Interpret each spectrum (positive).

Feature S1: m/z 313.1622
{313.162, 1.00}[C14H26NaO6+ precursor] {123.081, 0.13}[C8H11O+] {95.086, 0.11}[C7H11+] {137.096, 0.10}[C9H13O+] {115.076, 0.09}[C6H11O2+] {97.065, 0.09}[C6H9O+] {248.901, 0.09} {91.055, 0.08}[C7H7+] {121.102, 0.07}[C9H13+] {119.086, 0.07}[C9H11+] {139.075, 0.07}[C8H11O2+] {109.066, 0.07}[C7H9O+] {149.096, 0.07}[C10H13O+] {192.911, 0.06} {220.905, 0.06} {133.066, 0.06}[C9H9O+] {109.102, 0.06}[C8H13+] {277.143, 0.06} {278.148, 0.06} {81.070, 0.05}[C6H9+] {83.050, 0.05}[C5H7O+] {175.112, 0.05}[C12H15O+]
ID: Ion C14H26NaO6+, likely [M+Na]+ of C14H26O6; structure open. Another ion of the same compound would help confirm this. Estimated probability 0.89. RT = 6.0 min

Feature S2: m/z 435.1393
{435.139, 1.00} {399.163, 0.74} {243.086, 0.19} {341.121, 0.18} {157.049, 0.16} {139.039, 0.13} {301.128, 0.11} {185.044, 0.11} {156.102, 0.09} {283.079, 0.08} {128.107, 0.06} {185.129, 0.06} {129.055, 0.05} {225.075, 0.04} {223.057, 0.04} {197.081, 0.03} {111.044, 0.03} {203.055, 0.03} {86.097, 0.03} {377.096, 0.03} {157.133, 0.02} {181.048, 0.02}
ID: Neutral losses: HCl to 399.163. Low-mass fragments fit 139.039 C7H7O3+, 129.055 C6H9O3+, 128.107 C7H14NO+. Formula: undetermined. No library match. RT = 5.6 min

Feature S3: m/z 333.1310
{333.131, 1.00}[C16H22NaO6+ precursor] {197.096, 0.21}[C14H13O+] {269.101, 0.21}[C11H18NaO6+] {215.128, 0.20}[C11H19O4+] {141.055, 0.18}[C7H9O3+] {251.091, 0.16}[C13H15O5+] {301.127, 0.11} {209.081, 0.08}[C11H13O4+] {237.077, 0.07}[C12H13O5+] {129.055, 0.06}[C6H9O3+] {255.138, 0.06} {121.065, 0.06}[C8H9O+] {177.056, 0.05}[C10H9O3+] {111.044, 0.05}[C6H7O2+] {95.050, 0.05}[C6H7O+] {75.045, 0.05}[C3H7O2+] {191.070, 0.05}[C11H11O3+] {219.065, 0.04}[C12H11O4+] {93.071, 0.04}[C7H9+] {195.118, 0.04}[C15H15+] {101.024, 0.04}[C4H5O3+] {237.129, 0.03}
ID: Ion formula probably C16H22NaO6+. Estimated probability 0.84. RT = 6.4 min.
Possible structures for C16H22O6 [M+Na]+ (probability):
- CCCCC(C=CC1OC(=O)C=CC1OC(C)=O)OC(C)=O (7%)
- Dihydropyrenophorin, CC1CCC(=O)C=CC(=O)OC(C)CCC(O)C=CC(=O)O1 (3%)
- something else (90%)

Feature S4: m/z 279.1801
{87.045, 1.00}[C4H7O2+] {149.023, 0.28} {117.091, 0.25}[C6H13O2+] {145.086, 0.14}[C7H13O3+] {238.141, 0.12} {80.948, 0.11} {221.115, 0.08} {219.058, 0.08} {261.113, 0.07} {145.101, 0.06}[C11H13+] {261.149, 0.06} {95.086, 0.05}[C7H11+] {173.132, 0.05} {233.117, 0.05} {175.112, 0.05}[C12H15O+] {233.153, 0.05} {81.070, 0.04}[C6H9+] {193.050, 0.04} {173.096, 0.04} {111.044, 0.04} {163.112, 0.04} {135.080, 0.04}
ID: Ion C13H27O6+, likely [M+H]+ of C13H26O6; structure open. Estimated probability 0.78. RT = 5.8 min

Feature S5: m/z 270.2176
{210.185, 1.00}[C13H24NO+] {227.212, 0.18}[C13H27N2O+] {113.060, 0.16}[C6H9O2+] {235.133, 0.16} {253.143, 0.16} {123.081, 0.08}[C8H11O+] {95.086, 0.04} {100.112, 0.03} {252.159, 0.03} {81.070, 0.03} {125.060, 0.03} {189.127, 0.03} {217.122, 0.02} {133.101, 0.02} {121.101, 0.02} {211.188, 0.02} {109.101, 0.02} {128.071, 0.02} {153.055, 0.02} {85.065, 0.02} {111.081, 0.02} {107.086, 0.02}
ID: Ion formula probably C14H28N3O2+. Estimated probability 0.51. RT = 6.0 min

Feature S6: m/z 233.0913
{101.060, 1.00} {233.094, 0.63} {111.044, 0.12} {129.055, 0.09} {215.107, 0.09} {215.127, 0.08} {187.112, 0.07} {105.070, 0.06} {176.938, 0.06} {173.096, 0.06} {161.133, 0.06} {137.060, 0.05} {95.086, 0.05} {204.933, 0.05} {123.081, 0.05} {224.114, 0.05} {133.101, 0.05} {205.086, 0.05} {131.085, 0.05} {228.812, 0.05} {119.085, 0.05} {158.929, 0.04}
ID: Low-mass fragments fit 129.055 C6H9O3+, 111.044 C6H7O2+, 105.070 C8H9+, 101.060 C5H9O2+, 95.086 C7H11+. Formula candidates: C12H13N2O3+ (score 0.18, explains 53%). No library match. RT = 5.2 min

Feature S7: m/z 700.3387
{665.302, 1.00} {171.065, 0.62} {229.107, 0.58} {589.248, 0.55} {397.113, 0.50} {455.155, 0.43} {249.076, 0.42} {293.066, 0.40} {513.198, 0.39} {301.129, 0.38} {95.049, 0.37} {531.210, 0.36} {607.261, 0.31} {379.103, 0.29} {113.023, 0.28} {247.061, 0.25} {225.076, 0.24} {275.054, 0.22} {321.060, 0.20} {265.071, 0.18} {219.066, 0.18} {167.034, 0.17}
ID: Low-mass fragments fit 113.023 C5H5O3+, 95.049 C6H7O+. Formula: undetermined. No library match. RT = 5.2 min

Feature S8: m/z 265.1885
{265.188, 1.00}[C13H26N2NaO2+ precursor] {247.132, 0.16} {205.122, 0.10} {119.086, 0.09}[C9H11+] {159.117, 0.09}[C12H15+] {229.122, 0.09} {89.060, 0.09} {219.137, 0.09} {187.111, 0.09} {177.126, 0.09}[C10H18NaO+] {223.017, 0.08} {191.070, 0.08} {93.070, 0.07}[C7H9+] {121.101, 0.07}[C9H13+] {123.080, 0.07}[C8H11O+] {145.101, 0.06}[C11H13+] {107.086, 0.06}[C8H11+] {165.090, 0.06} {105.070, 0.06}[C8H9+] {177.091, 0.05} {135.080, 0.05}[C9H11O+] {109.065, 0.05}[C7H9O+]
ID: Ion C13H26N2NaO2+, likely [M+Na]+ of C13H26N2O2; structure open. Likely class: Fatty Acyls. Another ion of the same compound would help confirm this. Estimated probability 0.83. RT = 6.2 min

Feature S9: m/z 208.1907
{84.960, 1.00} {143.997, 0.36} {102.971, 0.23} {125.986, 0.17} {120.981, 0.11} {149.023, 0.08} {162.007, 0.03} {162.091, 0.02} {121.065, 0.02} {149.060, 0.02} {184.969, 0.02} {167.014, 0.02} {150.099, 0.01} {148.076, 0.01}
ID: Ion formula probably C10H26NO3+. This spectrum alone may not be enough to confirm it. Some main peaks are unassigned, so the spectrum may be mixed. RT = 4.9 min

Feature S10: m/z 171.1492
{100.112, 1.00}[C6H14N+] {154.123, 0.32}[C9H16NO+] {142.146, 0.17} {88.953, 0.15} {171.149, 0.10}[C9H19N2O+ precursor] {89.071, 0.07}[C3H9N2O+] {109.102, 0.06}[C8H13+] {113.108, 0.06}[C6H13N2+] {106.964, 0.05} {128.144, 0.04} {111.081, 0.03} {124.974, 0.03} {83.086, 0.03} {137.096, 0.02} {93.070, 0.02} {91.055, 0.02} {107.086, 0.02} {95.086, 0.02} {111.044, 0.02} {125.096, 0.02} {119.086, 0.02} {153.091, 0.01}
ID: Composition C9H19N2O+; not identified further. This scan alone may not settle the call. Estimated probability 0.98. RT = 5.8 min.
Possible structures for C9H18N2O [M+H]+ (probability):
- 2-[1-(aminomethyl)cyclohexyl]acetamide, NCC1(CC(N)=O)CCCCC1 (16%)
- 7-(3-aminopropyl)azepan-2-one, NCCCC1CCCCC(=O)N1 (3%)
- something else (81%)

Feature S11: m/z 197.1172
{152.143, 1.00} {153.139, 0.60} {137.096, 0.38}[C9H13O+] {179.107, 0.37}[C11H15O2+] {123.081, 0.36}[C8H11O+] {107.086, 0.34}[C8H11+] {197.116, 0.30}[C11H17O3+ precursor] {109.102, 0.29}[C8H13+] {81.070, 0.29}[C6H9+] {135.117, 0.28}[C10H15+] {133.101, 0.28}[C10H13+] {109.065, 0.25}[C7H9O+] {93.071, 0.25}[C7H9+] {119.086, 0.24}[C9H11+] {95.086, 0.24}[C7H11+] {168.162, 0.19} {179.144, 0.18} {137.060, 0.18}[C8H9O2+] {105.070, 0.17}[C8H9+] {139.076, 0.17}[C8H11O2+] {151.112, 0.17}[C10H15O+] {111.045, 0.16}[C6H7O2+]
ID: Composition C11H17O3+; not identified further. This scan alone may not settle the call. Estimated probability 0.98. RT = 6.4 min

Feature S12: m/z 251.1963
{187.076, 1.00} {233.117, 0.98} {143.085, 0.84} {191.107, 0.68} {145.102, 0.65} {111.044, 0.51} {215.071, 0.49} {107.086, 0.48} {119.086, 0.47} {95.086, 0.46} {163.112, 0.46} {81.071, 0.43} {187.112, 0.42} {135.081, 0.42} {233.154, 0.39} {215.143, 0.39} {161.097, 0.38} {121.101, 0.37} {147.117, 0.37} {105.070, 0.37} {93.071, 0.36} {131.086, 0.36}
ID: Ion formula probably C11H27N2O4+. This spectrum alone may not be enough to confirm it. RT = 5.4 min

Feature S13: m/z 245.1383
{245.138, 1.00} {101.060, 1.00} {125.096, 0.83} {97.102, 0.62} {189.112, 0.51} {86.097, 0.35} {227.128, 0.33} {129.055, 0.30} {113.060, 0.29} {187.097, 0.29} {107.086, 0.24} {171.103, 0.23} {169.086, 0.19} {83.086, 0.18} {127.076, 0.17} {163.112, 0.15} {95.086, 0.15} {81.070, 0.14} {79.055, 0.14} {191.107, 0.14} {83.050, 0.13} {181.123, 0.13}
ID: Neutral losses: H2O to 227.128, 3 H2O to 191.107, CH2O2 + H2O to 181.123, C6H10O5 to 83.086. Low-mass fragments fit 129.055 C6H9O3+, 127.076 C7H11O2+, 125.096 C8H13O+, 113.060 C6H9O2+, 107.086 C8H11+, 101.060 C5H9O2+, 97.102 C7H13+, 95.086 C7H11+, 86.097 C5H12N+, 83.086 C6H11+, 83.050 C5H7O+, 81.070 C6H9+, 79.055 C6H7+. Often a marker: 86.097 (leucine or isoleucine immonium); isomers are possible. Formula: undetermined. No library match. RT = 4.8 min

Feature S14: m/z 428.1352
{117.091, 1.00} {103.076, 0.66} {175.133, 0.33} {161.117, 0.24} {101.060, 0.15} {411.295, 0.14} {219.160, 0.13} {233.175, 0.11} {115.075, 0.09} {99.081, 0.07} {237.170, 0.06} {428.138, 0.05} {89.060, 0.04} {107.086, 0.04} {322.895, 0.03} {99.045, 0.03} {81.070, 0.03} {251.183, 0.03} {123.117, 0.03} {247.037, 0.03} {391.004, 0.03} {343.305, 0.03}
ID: Low-mass fragments fit 161.117 C8H17O3+, 117.091 C6H13O2+, 115.075 C6H11O2+, 103.076 C5H11O2+, 101.060 C5H9O2+, 99.081 C6H11O+. Formula: undetermined. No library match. RT = 6.4 min

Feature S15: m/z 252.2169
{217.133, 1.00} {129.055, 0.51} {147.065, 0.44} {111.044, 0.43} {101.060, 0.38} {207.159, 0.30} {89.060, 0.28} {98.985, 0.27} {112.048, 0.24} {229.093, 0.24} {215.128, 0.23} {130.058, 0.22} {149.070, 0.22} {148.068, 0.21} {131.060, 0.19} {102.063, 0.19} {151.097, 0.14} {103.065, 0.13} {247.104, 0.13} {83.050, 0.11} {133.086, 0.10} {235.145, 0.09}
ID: Neutral losses: C2H7N to 207.159. Low-mass fragments fit 151.097 C6H15O4+. Formula: undetermined. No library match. RT = 5.3 min

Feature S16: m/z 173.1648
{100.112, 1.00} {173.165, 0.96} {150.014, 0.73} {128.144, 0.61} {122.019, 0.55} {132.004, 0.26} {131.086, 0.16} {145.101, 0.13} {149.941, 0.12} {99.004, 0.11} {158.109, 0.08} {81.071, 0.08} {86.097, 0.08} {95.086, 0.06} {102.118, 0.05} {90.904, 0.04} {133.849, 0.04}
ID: Ion formula probably C9H21N2O+. This spectrum alone may not be enough to confirm it. RT = 6.6 min

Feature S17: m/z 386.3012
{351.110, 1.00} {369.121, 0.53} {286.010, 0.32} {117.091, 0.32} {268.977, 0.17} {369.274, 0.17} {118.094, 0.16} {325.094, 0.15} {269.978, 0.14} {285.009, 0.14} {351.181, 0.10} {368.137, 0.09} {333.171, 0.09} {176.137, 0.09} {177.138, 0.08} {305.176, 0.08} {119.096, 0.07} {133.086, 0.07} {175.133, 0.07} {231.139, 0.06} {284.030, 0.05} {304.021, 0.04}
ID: Low-mass fragments fit 133.086 C6H13O3+, 117.091 C6H13O2+. Formula: undetermined. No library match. RT = 6.3 min

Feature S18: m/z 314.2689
{314.269, 1.00}[C18H36NO3+ precursor] {296.258, 0.54}[C18H34NO2+] {278.247, 0.06} {279.159, 0.05} {297.169, 0.04} {268.097, 0.03} {95.086, 0.03}[C7H11+] {261.149, 0.03} {286.107, 0.03} {81.070, 0.03}[C6H9+] {167.106, 0.02}[C10H15O2+] {279.126, 0.02} {107.086, 0.02}[C8H11+] {233.153, 0.02} {93.071, 0.02}[C7H9+] {95.050, 0.02}[C6H7O+] {109.101, 0.02} {153.091, 0.02} {119.086, 0.02} {205.122, 0.02} {127.075, 0.02} {219.138, 0.02}
ID: Ion C18H36NO3+, likely [M+H]+ of C18H35NO3; structure open. Estimated probability 0.81. RT = 6.7 min

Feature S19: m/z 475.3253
{475.326, 1.00}[C24H44N4NaO4+ precursor] {89.060, 0.19} {87.045, 0.15}[C4H7O2+] {133.086, 0.11} {88.048, 0.06} {103.039, 0.04}[C4H7O3+] {90.064, 0.03} {111.044, 0.03}[C6H7O2+] {207.102, 0.02}[C12H15O3+] {405.820, 0.02} {257.101, 0.02} {154.936, 0.02} {140.046, 0.02}[C5H6N3O2+] {128.167, 0.02}
ID: Tentatively O=C1CCCCC(=O)NCCCCCCNC(=O)CCCCC(=O)NCCCCCCN1 (C24H44N4O4, [M+Na]+). Likely class: Lactams. Another ion of the same compound would help confirm this. Estimated probability 0.60. RT = 4.8 min

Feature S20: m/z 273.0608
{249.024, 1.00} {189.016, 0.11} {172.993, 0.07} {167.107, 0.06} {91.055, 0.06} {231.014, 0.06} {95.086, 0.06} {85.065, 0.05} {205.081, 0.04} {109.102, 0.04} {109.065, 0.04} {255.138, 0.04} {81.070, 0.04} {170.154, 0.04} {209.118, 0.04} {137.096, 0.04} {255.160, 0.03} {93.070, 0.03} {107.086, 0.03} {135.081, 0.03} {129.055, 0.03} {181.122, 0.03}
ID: Low-mass fragments fit 85.065 C5H9O+. Formula: undetermined. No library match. RT = 5.9 min

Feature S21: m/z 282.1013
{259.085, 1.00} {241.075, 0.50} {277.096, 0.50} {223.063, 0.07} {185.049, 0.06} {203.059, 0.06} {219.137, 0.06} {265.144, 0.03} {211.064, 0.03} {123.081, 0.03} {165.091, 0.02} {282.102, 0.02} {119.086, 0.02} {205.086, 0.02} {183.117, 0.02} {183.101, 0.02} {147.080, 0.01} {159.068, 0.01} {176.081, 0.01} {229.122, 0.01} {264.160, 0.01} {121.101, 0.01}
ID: Likely metal adduct ion. Estimated probability 0.75. RT = 6.2 min

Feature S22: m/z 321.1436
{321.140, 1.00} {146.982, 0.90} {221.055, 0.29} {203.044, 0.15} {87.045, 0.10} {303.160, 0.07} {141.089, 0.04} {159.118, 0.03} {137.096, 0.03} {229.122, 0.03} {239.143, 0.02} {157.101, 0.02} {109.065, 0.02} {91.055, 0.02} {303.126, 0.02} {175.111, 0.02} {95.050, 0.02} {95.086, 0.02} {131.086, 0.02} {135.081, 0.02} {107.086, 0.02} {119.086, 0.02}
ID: Low-mass fragments fit 87.045 C4H7O2+. Formula candidates: C12H27NaO6P+ (score 0.19, explains 69%). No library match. RT = 6.2 min

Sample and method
Mass spectrometer: Q Exactive
Study design: Dissolved organic matter was collected from seawater at reef and nearshore sites around Aruba to profile its chemistry by untargeted mass spectrometry. Reef and nearshore site types are compared, with extraction and analysis blanks included.
Run type: blank
Method: C18 reverse phase, Q Exactive
Dataset: DOM samples from Aruba 2019
Tags: dissolved organic matter
MassIVE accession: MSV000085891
